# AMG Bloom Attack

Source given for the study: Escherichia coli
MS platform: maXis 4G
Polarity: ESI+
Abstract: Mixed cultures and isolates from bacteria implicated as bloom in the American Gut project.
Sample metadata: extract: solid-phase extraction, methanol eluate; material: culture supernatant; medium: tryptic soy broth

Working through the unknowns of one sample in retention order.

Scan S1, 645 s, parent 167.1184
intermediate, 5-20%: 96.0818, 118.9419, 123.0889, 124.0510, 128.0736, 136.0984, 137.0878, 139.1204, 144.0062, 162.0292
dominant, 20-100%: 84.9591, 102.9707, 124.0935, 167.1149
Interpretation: By mass alone: 96.0818 C6H10N+.

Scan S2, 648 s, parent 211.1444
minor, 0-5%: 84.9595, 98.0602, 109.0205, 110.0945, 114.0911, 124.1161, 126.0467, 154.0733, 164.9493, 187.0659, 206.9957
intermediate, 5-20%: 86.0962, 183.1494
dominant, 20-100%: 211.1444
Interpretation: Tentatively Cyclo(proline-leucine), CC(C)CC1NC(=O)C2CCCN2C1=O or a related isomer (C11H18N2O2, [M+H]+). Confidence 0.55.
Fragment ions: 86.0962 = C5H12N+ (loss of C6H7NO2); 98.0602 = C5H8NO+ (loss of C6H11NO); 110.0945 = C7H12N+ (loss of C4H7NO2); 114.0911 = C6H12NO+ (loss of C5H7NO); 183.1494 = C10H19N2O+ (loss of CO); 211.1444 = C11H19N2O2+ precursor
Possible structures for C11H18N2O2 [M+H]+ (probability): Cyclo(proline-leucine), CC(C)CC1NC(=O)C2CCCN2C1=O 0.34; CCCCC1NC(=O)C2CCCN2C1=O 0.08; not listed 0.58

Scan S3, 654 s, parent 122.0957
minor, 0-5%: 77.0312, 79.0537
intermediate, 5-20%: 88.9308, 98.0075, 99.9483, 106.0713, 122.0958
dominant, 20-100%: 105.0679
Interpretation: Ion formula C8H12N+; adduct and structure open. A better scan would help confirm this. Confidence 0.97.
Fragment ions: 79.0537 = C6H7+ (loss of C2H5N); 105.0679 = C8H9+ (loss of NH3); 122.0958 = C8H12N+ precursor

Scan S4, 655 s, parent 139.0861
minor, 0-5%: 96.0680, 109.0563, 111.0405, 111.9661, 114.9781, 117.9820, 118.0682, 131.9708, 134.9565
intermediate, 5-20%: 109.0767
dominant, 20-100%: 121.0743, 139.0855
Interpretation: Ion C7H11N2O+, likely [M+H]+ of C7H10N2O; structure open. A better scan would help confirm this. Confidence 0.87.
Fragment ions: 109.0767 = C6H9N2+ (loss of CH2O); 121.0743 = C7H9N2+ (loss of H2O); 139.0855 = C7H11N2O+ precursor
Possible structures for C7H10N2O [M+H]+ (probability): 2-(3-methylpyrazin-2-yl)ethanol, Cc1nccnc1CCO 0.27; 2-(6-methylpyrazin-2-yl)ethanol, Cc1cncc(CCO)n1 0.19; 2-(5-methylpyrazin-2-yl)ethanol, Cc1cnc(CCO)cn1 0.04; 3-(2-methyl-1H-imidazol-5-yl)prop-2-en-1-ol, Cc1ncc(C=CCO)[nH]1 0.03; not listed 0.47

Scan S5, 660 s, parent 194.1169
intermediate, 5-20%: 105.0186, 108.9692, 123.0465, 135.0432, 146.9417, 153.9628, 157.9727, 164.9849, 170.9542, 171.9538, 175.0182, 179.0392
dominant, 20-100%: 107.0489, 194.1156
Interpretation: Ion formula C11H16NO2+; adduct and structure open. A better scan would help confirm this.

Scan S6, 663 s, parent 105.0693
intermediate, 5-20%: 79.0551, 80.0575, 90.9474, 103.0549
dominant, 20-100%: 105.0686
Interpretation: Ion formula probably C8H9+.

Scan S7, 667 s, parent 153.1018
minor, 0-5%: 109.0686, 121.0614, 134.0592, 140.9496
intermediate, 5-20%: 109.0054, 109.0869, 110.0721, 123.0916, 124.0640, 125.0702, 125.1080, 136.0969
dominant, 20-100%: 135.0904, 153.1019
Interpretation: Ion formula probably C8H13N2O+. Confidence 0.81.
Fragment ions: 123.0916 = C7H11N2+ (loss of CH2O); 125.0702 = C6H9N2O+ (loss of C2H4); 125.1080 = C7H13N2+ (loss of CO); 135.0904 = C8H11N2+ (loss of H2O); 153.1019 = C8H13N2O+ precursor

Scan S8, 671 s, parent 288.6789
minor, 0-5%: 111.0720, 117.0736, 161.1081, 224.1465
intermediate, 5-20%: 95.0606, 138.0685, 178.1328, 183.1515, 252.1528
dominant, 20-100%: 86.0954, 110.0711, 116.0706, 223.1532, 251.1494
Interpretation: By mass alone: 86.0954 C5H12N+.

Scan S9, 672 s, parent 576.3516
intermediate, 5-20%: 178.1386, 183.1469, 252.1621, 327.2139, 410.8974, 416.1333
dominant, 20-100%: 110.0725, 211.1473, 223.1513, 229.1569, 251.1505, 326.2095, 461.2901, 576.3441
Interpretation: Ion formula probably C28H46N7O6+. Confidence 0.58.
Fragment ions: 211.1473 = C16H19+; 229.1569 = C16H21O+; 576.3441 = C28H46N7O6+ precursor
Possible structures for C28H45N7O6 [M+H]+ (probability): CC(C)CC(NC(=O)C1CCCN1C(=O)C(CC(C)C)NC(=O)C(N)Cc1cnc[nH]1)C(=O)N1CCCC1C(=O)O 0.19; CCC(C)C(NC(=O)C1CCCN1C(=O)C(NC(=O)C(N)Cc1cnc[nH]1)C(C)CC)C(=O)N1CCCC1C(=O)O (in silico) 0.05; CC(C)CC(N)C(=O)NC(Cc1cnc[nH]1)C(=O)N1CCCC1C(=O)NC(CC(C)C)C(=O)N1CCCC1C(=O)O (in silico) 0.03; not listed 0.73

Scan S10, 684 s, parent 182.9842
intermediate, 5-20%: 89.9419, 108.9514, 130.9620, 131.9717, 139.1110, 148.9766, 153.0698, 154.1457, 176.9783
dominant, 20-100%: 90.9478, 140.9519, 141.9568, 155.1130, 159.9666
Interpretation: Reads as inorganic or metal-containing ion. A better scan would help confirm this. Confidence 0.78.

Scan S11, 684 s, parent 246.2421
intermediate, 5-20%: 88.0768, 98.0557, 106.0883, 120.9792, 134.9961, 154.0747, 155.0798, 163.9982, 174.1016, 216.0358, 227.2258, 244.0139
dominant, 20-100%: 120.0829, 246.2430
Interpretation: Ion formula probably C14H32NO2+. A better scan would help confirm this.

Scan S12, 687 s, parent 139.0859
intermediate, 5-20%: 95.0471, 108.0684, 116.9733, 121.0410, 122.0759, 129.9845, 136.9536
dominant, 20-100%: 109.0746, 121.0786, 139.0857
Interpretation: Ion formula C7H11N2O+; adduct and structure open. A better scan would help confirm this.

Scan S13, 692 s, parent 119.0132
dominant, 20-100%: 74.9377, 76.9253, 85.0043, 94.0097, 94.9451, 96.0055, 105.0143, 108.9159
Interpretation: Reads as inorganic or metal-containing ion. A better scan would help confirm this. Confidence 0.73.

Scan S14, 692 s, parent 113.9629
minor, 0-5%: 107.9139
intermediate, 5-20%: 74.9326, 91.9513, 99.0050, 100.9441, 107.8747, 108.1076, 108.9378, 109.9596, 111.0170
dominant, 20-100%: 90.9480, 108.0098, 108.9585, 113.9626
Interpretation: Reads as iron adduct ion (FeC2H4NO+). A better scan would help confirm this. Confidence 0.92.

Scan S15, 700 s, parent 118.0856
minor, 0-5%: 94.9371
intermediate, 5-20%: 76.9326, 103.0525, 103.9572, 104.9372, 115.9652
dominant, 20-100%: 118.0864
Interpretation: Ion formula probably C5H12NO2+. A better scan would help confirm this.

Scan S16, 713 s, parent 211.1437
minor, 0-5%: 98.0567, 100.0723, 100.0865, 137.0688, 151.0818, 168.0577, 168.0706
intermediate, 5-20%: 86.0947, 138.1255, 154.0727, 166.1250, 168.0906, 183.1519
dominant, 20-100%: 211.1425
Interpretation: Ion formula probably C11H19N2O2+.

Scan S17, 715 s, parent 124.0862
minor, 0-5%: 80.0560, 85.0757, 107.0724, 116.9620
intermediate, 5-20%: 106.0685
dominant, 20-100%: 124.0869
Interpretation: Ion formula C6H10N3+; adduct and structure open. A better scan would help confirm this.

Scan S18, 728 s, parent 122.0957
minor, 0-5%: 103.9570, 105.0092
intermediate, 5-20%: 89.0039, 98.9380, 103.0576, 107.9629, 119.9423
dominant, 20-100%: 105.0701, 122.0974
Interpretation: Ion formula probably C8H12N+. Confidence 0.85.
Fragment ions: 105.0701 = C8H9+ (loss of NH3); 122.0974 = C8H12N+ precursor

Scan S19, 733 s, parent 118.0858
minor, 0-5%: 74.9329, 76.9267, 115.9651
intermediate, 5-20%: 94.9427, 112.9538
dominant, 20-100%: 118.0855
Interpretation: Ion formula C5H12NO2+; adduct and structure open. A better scan would help confirm this.

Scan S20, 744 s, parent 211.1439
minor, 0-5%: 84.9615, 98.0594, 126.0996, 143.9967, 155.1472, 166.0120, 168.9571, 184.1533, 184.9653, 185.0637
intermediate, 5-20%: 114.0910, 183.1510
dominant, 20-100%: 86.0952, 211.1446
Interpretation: Ion C11H19N2O2+, likely [M+H]+ of C11H18N2O2; structure open. Confidence 0.74.
Fragment ions: 86.0952 = C5H12N+ (loss of C6H7NO2); 98.0594 = C5H8NO+ (loss of C6H11NO); 114.0910 = C6H12NO+ (loss of C5H7NO); 211.1446 = C11H19N2O2+ precursor

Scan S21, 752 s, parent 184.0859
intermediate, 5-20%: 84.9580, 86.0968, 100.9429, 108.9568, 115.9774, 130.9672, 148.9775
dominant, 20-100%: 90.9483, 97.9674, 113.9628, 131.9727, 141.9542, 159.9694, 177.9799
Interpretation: Reads as inorganic or metal-containing ion. Confidence 0.80.

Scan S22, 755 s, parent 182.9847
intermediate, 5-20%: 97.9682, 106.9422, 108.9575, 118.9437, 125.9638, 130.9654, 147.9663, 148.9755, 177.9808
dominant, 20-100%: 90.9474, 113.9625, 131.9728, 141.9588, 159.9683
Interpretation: Reads as inorganic or metal-containing ion. Confidence 0.80.

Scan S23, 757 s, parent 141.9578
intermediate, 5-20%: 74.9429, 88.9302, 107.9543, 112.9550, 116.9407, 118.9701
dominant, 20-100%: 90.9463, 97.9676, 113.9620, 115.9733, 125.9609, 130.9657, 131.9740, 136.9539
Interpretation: Reads as inorganic or metal-containing ion. Confidence 0.80.

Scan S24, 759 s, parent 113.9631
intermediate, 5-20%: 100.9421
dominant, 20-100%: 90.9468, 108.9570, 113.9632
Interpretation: Reads as inorganic or metal-containing ion. Confidence 0.80.

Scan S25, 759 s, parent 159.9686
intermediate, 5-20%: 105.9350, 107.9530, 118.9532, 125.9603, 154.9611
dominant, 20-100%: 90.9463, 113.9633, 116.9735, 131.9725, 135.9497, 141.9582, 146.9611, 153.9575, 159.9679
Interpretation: Reads as inorganic or metal-containing ion. A better scan would help confirm this. Confidence 0.78.

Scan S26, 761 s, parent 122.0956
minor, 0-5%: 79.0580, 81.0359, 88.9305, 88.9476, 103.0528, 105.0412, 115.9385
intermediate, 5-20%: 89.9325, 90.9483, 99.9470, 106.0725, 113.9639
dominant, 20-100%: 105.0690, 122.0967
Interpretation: Ion formula C8H12N+; adduct and structure open. Class: Benzene and substituted derivatives. A better scan would help confirm this. Confidence 0.96.
Fragment ions: 105.0690 = C8H9+ (loss of NH3); 122.0967 = C8H12N+ precursor

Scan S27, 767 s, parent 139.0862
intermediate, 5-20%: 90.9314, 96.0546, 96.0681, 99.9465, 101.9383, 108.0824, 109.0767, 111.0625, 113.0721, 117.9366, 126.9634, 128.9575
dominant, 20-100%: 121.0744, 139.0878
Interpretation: Precursor loses H2O to 121.0744. By mass alone: 113.0721 C5H9N2O+, 109.0767 C6H9N2+.

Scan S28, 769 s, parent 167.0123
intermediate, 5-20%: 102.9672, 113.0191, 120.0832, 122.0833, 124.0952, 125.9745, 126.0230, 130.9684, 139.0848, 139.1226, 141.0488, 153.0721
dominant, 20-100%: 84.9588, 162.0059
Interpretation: Reads as inorganic or metal-containing ion. A better scan would help confirm this. Confidence 0.73.

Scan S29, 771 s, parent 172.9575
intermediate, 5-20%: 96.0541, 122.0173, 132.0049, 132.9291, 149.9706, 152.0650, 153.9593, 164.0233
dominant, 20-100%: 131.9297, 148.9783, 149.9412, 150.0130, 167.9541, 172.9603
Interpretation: Reads as inorganic or metal-containing ion. A better scan would help confirm this. Confidence 0.78.
